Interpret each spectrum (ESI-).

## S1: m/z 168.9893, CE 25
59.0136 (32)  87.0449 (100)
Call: No confident formula. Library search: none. Retention 12.9 min.

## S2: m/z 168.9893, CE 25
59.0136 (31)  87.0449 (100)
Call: No confident formula. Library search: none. Retention 12.9 min.

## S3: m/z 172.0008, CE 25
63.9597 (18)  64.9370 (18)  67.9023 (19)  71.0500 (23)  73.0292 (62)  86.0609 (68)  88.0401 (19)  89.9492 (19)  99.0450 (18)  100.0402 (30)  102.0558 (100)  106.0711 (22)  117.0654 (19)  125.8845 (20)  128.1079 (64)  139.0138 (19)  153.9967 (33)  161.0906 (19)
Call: No confident formula. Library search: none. Retention 12.9 min.

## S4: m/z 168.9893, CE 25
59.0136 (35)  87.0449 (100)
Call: No confident formula. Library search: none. Retention 12.9 min.

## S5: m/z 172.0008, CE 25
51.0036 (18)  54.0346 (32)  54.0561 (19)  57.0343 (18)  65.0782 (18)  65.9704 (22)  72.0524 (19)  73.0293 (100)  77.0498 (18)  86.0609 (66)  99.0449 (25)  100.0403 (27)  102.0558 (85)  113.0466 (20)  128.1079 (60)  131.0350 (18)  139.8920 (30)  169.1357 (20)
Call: No confident formula. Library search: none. Retention 12.9 min.

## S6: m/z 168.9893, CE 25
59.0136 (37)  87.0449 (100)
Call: No confident formula. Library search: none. Retention 12.9 min.

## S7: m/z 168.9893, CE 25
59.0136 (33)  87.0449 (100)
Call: No confident formula. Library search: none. Retention 12.9 min.

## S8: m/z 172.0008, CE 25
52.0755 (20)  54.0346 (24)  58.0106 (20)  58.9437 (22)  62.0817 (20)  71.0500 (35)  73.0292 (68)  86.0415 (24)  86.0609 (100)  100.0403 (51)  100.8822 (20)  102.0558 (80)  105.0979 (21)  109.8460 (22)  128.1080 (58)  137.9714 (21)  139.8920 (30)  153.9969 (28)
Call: No confident formula. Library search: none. Retention 12.9 min.

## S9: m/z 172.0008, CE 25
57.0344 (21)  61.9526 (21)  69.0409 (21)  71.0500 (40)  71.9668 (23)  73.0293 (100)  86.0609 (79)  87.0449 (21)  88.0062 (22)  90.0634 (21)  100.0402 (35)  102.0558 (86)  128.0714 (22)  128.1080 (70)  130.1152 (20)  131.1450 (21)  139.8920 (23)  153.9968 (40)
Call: No confident formula. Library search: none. Retention 12.9 min.

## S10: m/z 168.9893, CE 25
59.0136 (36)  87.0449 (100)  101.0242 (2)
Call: No confident formula. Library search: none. Retention 12.9 min.

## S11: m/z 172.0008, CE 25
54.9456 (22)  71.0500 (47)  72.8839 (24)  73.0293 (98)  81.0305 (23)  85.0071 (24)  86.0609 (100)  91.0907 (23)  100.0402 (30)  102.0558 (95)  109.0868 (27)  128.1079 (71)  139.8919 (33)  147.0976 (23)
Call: No confident formula. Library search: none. Retention 12.9 min.

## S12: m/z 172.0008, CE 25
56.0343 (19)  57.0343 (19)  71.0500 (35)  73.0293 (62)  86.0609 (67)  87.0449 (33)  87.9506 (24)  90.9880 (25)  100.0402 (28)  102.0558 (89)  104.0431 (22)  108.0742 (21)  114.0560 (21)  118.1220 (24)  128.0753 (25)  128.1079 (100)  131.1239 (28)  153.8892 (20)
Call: No confident formula. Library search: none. Retention 12.9 min.

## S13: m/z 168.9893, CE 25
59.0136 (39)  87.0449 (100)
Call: No confident formula. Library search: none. Retention 12.9 min.

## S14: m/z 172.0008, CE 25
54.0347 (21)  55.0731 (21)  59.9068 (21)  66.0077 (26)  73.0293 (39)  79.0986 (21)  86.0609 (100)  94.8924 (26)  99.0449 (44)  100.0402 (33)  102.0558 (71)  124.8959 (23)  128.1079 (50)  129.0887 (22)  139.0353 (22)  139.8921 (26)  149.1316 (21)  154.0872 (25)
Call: No confident formula. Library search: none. Retention 12.9 min.

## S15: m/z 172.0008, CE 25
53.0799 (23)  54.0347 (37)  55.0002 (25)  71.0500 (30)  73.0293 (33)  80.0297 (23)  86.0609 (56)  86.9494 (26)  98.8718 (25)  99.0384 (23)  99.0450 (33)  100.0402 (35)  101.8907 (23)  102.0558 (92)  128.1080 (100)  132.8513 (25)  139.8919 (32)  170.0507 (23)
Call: No confident formula. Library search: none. Retention 12.9 min.

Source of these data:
Mass spectrometer: Thermo Scientific Orbitrap Fusion
Run type: blank
Dataset: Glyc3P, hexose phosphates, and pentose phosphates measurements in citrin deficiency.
